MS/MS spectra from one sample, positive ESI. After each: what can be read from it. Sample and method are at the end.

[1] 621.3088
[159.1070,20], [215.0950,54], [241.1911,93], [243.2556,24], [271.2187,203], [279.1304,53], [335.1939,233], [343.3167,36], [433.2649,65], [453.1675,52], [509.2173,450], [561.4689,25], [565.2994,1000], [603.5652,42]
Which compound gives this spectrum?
The ion is C33H51O7P2+. A better scan would help confirm this. RT 12.3 min.

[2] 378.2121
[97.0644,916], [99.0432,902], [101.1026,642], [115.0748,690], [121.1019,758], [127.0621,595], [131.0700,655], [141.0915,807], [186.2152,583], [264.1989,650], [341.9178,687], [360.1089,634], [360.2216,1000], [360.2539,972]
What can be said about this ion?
Best ion formula, uncertain: C17H32NO8+. A better scan would help confirm this. RT 12.4 min.

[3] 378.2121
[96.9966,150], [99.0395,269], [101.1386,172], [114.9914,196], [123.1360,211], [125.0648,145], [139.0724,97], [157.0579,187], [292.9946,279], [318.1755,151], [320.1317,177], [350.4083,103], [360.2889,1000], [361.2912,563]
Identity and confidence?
Best ion formula, uncertain: C17H32NO8+. A better scan would help confirm this. Some main peaks are unassigned, so the spectrum may be mixed. RT 12.4 min.

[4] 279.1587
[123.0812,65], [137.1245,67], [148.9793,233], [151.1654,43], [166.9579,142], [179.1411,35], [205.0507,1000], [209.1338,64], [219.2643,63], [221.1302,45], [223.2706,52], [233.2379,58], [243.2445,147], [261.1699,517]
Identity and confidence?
The ion is C16H23O4+. A better scan would help confirm this. Some main peaks are unassigned, so the spectrum may be mixed. RT 12.4 min.

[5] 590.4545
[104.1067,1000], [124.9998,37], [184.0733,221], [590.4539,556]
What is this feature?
Tentatively the lipid LPC O-24:2 (C32H64NO6P, [M+H]+). RT 12.5 min.
Peak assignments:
- 590.4539 = precursor
- 184.0733 = C5H15NO4P+
- 104.1067 = C5H14NO+

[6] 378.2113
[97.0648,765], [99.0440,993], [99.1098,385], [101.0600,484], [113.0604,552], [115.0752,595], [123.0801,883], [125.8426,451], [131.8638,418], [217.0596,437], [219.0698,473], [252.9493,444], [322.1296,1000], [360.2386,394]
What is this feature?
Best ion formula, uncertain: C17H32NO8+. A better scan would help confirm this. RT 12.5 min.

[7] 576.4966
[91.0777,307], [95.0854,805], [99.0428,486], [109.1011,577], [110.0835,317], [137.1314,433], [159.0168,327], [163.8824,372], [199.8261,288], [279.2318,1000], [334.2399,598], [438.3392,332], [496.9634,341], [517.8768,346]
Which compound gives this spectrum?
Best ion formula, uncertain: C36H66NO4+. RT 12.6 min.

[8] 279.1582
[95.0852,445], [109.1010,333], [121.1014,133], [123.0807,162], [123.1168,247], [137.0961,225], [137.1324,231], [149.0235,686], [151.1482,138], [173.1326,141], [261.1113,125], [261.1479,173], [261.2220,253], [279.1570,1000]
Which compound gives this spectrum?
Likely formula C16H22O4 ([M+H]+, ion C16H23O4+). Likely class: Benzene and substituted derivatives. RT 12.6 min.
Ranked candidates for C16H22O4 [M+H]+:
- Dibutyl phthalate, CCCCOC(=O)c1ccccc1C(=O)OCCCC: 0.30
- Diisobutyl phthalate, CC(C)COC(=O)c1ccccc1C(=O)OCC(C)C: 0.10
- MEHP, CCCCC(CC)COC(=O)c1ccccc1C(=O)O: 0.04
- none of these: 0.56
Peak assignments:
- 279.1570 = precursor
- 261.1479 = C16H21O3+ (loss of H2O)
- 173.1326 = C13H17+
- 151.1482 = C11H19+
- 149.0235 = C8H5O3+
- 137.1324 = C10H17+
- 137.0961 = C9H13O+
- 123.1168 = C9H15+
- 123.0807 = C8H11O+
- 121.1014 = C9H13+
- 109.1010 = C8H13+
- 95.0852 = C7H11+

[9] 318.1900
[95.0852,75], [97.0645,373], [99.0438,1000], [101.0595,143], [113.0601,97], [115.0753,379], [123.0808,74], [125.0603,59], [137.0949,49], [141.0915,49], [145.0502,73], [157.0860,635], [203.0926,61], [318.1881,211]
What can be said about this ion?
Likely formula C15H24O6 ([M+NH4]+, ion C15H28NO6+). RT 12.7 min.
Ranked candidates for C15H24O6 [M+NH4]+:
- CC=COC1C(C2COC(C)(C)O2)OC2OC(C)(C)OC21: 0.11
- none of these: 0.89
Peak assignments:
- 318.1881 = precursor
- 157.0860 = C8H13O3+
- 145.0502 = C6H9O4+
- 141.0915 = C8H13O2+
- 125.0603 = C7H9O2+
- 123.0808 = C8H11O+
- 115.0753 = C6H11O2+
- 113.0601 = C6H9O2+
- 101.0595 = C5H9O2+
- 99.0438 = C5H7O2+
- 97.0645 = C6H9O+
- 95.0852 = C7H11+

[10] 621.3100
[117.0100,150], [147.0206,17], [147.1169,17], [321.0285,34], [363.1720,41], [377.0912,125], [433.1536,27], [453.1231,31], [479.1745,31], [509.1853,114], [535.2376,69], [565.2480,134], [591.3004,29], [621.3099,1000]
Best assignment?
Likely formula C33H50O7P2 ([M+H]+, ion C33H51O7P2+). A better scan would help confirm this. RT 12.8 min.
Ranked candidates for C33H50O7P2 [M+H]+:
- CC(C)(C)c1ccc(OP2OCC3(CO2)COP(=O)(Oc2ccc(C(C)(C)C)cc2C(C)(C)C)OC3)c(C(C)(C)C)c1: 0.29
- CC(C)(C)c1ccc(OP2(=O)OCC3(CO2)COP(=O)(c2ccc(C(C)(C)C)cc2C(C)(C)C)OC3)c(C(C)(C)C)c1 (in silico): 0.03
- none of these: 0.68
Peak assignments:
- 621.3099 = precursor
- 591.3004 = C32H49O6P2+ (loss of CH2O)
- 565.2480 = C29H43O7P2+ (loss of C4H8)
- 535.2376 = C28H41O6P2+ (loss of C5H10O)
- 509.1853 = C25H35O7P2+
- 479.1745 = C24H33O6P2+
- 453.1231 = C21H27O7P2+
- 433.1536 = C19H31O7P2+
- 377.0912 = C15H23O7P2+
- 363.1720 = C20H28O4P+
- 321.0285 = C11H15O7P2+
- 147.1169 = C11H15+
- 147.0206 = C5H8O3P+

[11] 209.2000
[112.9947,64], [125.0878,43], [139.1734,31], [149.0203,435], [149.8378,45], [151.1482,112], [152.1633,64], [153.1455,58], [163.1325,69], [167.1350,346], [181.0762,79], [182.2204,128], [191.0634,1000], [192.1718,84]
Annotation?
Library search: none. Formula: undetermined. Fragments with one fitting formula: 151.1482 C11H19+. RT 12.8 min.

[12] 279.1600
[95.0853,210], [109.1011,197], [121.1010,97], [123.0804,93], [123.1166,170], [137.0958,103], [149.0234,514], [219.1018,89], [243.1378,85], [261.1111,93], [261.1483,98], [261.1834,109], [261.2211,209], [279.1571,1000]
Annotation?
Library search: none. Formula: undetermined. Fragments with one fitting formula: 137.0958 C9H13O+, 123.1166 C9H15+, 123.0804 C8H11O+, 121.1010 C9H13+, 109.1011 C8H13+, 95.0853 C7H11+. RT 12.8 min.

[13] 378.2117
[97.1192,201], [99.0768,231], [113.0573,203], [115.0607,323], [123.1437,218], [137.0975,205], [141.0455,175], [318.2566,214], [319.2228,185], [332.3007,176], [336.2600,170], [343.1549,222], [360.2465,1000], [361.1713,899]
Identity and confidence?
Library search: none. Formula: undetermined. RT 12.9 min.

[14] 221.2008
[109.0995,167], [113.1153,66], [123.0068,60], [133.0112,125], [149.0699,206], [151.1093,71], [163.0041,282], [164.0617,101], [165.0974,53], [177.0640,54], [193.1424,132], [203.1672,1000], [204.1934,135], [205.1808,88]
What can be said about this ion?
Best ion formula, uncertain: C14H25N2+. Some main peaks are unassigned, so the spectrum may be mixed. RT 13.0 min.

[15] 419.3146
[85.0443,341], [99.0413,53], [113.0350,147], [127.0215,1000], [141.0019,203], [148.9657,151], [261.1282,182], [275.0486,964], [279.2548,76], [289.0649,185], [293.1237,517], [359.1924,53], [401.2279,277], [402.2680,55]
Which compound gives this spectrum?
Best ion formula, uncertain: C26H43O4+. A better scan would help confirm this. Some main peaks are unassigned, so the spectrum may be mixed. RT 13.0 min.

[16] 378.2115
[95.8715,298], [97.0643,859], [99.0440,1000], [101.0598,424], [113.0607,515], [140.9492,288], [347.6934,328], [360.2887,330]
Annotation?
Best ion formula, uncertain: C17H32NO8+. A better scan would help confirm this. RT 13.1 min.
Peak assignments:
- 101.0598 = C5H9O2+
- 99.0440 = C5H7O2+
- 97.0643 = C6H9O+

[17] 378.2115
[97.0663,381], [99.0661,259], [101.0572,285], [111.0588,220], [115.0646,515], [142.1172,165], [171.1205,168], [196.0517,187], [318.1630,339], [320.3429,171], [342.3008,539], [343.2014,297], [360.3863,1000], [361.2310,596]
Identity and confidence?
Best ion formula, uncertain: C17H32NO8+. A better scan would help confirm this. Some main peaks are unassigned, so the spectrum may be mixed. RT 13.1 min.

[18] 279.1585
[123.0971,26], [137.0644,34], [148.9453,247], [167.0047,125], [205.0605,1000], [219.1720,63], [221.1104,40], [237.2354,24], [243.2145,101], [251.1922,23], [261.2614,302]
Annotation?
The ion is C16H23O4+. A better scan would help confirm this. Some main peaks are unassigned, so the spectrum may be mixed. RT 13.3 min.

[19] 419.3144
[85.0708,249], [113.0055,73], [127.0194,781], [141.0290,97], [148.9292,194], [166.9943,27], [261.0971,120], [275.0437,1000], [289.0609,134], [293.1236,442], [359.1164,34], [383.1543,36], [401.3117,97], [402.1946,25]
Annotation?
The ion is C26H43O4+. A better scan would help confirm this. Some main peaks are unassigned, so the spectrum may be mixed. RT 13.4 min.

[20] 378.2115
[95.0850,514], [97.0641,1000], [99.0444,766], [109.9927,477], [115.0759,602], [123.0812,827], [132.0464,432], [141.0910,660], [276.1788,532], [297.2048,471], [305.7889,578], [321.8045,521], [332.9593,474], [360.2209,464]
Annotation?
Best ion formula, uncertain: C17H32NO8+. A better scan would help confirm this. RT 13.4 min.
Peak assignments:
- 141.0910 = C8H13O2+
- 123.0812 = C8H11O+
- 115.0759 = C6H11O2+
- 99.0444 = C5H7O2+
- 97.0641 = C6H9O+
- 95.0850 = C7H11+

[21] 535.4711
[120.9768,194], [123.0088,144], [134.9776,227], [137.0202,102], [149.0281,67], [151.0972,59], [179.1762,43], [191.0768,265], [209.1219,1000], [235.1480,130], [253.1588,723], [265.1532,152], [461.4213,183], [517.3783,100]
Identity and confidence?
The ion is C34H63O4+. A better scan would help confirm this. RT 13.5 min.

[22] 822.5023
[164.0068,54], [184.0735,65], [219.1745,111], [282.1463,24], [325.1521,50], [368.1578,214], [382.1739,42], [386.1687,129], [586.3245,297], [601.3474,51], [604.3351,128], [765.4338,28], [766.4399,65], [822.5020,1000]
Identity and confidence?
Likely formula C48H69N3O7 ([M+Na]+, ion C48H69N3NaO7+). RT 13.5 min.
Ranked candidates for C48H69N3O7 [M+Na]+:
- CC(C)(C)c1cc(Cn2c(=O)n(Cc3cc(C(C)(C)C)c(O)c(C(C)(C)C)c3)c(=O)n(Cc3cc(C(C)(C)C)c(O)c(C(C)(C)CO)c3)c2=O)cc(C(C)(C)C)c1O (in silico): 0.07
- CC(C)(C)c1cc(Cn2c(=O)n(Cc3cc(C(C)(C)C)c(O)c(C(C)(C)C)c3)c(=O)n(C(O)c3cc(C(C)(C)C)c(O)c(C(C)(C)C)c3)c2=O)cc(C(C)(C)C)c1O (in silico): 0.04
- CC(C)(C)c1cc(Cn2c(=O)n(Cc3cc(C(C)(C)C)c(O)c(C(C)(C)C)c3)c(=O)n(Cc3cc(C(C)(C)C)c(O)c(C(C)(C)C)c3O)c2=O)cc(C(C)(C)C)c1O (in silico): 0.04
- none of these: 0.85
Peak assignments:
- 822.5020 = precursor
- 766.4399 = C44H61N3NaO7+ (loss of C4H8)
- 604.3351 = C33H47N3NaO6+
- 601.3474 = C34H48N3NaO5+•
- 586.3245 = C33H45N3NaO5+
- 386.1687 = C18H25N3NaO5+
- 382.1739 = C19H25N3NaO4+
- 368.1578 = C18H23N3NaO4+
- 325.1521 = C17H22N2NaO3+
- 282.1463 = C16H21NNaO2+
- 219.1745 = C15H23O+
- 184.0735 = C10H11NNaO+
- 164.0068 = C4H3N3NaO3+

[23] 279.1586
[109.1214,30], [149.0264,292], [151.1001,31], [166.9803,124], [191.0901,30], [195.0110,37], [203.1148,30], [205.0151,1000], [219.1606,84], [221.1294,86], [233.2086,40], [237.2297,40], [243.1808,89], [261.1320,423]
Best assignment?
The ion is C16H23O4+. A better scan would help confirm this. Some main peaks are unassigned, so the spectrum may be mixed. RT 13.5 min.

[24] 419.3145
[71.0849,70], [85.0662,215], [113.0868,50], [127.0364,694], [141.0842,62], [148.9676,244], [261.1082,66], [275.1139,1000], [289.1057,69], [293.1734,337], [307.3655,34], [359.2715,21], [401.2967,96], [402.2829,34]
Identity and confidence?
The ion is C26H43O4+. A better scan would help confirm this. Some main peaks are unassigned, so the spectrum may be mixed. RT 13.6 min.

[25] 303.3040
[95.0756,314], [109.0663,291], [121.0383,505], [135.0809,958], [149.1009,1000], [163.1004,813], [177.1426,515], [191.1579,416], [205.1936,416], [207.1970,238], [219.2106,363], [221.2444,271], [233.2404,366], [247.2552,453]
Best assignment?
The ion is C22H39+. A better scan would help confirm this. Some main peaks are unassigned, so the spectrum may be mixed. RT 13.7 min.

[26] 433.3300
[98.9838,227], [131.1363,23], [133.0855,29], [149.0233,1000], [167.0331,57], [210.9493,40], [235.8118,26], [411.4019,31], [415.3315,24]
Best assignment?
Best ion formula, uncertain: C27H45O4+. RT 13.8 min.
Ranked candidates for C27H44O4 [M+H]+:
- 2-O-decyl 1-O-nonyl benzene-1,2-dicarboxylate, CCCCCCCCCCOC(=O)c1ccccc1C(=O)OCCCCCCCCC: 0.16
- none of these: 0.84
Peak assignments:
- 167.0331 = C8H7O4+
- 149.0233 = C8H5O3+

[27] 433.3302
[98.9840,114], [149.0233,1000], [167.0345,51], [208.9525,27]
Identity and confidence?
Best ion formula, uncertain: C27H45O4+. RT 13.9 min.
Peak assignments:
- 167.0345 = C8H7O4+
- 149.0233 = C8H5O3+

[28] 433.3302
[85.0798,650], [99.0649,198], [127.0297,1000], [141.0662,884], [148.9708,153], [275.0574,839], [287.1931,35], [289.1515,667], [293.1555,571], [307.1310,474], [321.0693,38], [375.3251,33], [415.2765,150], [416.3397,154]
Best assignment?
Best ion formula, uncertain: C27H45O4+. A better scan would help confirm this. Some main peaks are unassigned, so the spectrum may be mixed. RT 13.9 min.

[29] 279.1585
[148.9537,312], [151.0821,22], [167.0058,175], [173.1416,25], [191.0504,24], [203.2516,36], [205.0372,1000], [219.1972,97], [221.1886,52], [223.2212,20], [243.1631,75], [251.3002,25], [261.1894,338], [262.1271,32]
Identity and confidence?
The ion is C16H23O4+. A better scan would help confirm this. Some main peaks are unassigned, so the spectrum may be mixed. RT 13.9 min.

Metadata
Instrument: LTQ Velos ETD
Method: LC-MS/MS lipidomics positive mode
Run type: pooled QC
Project: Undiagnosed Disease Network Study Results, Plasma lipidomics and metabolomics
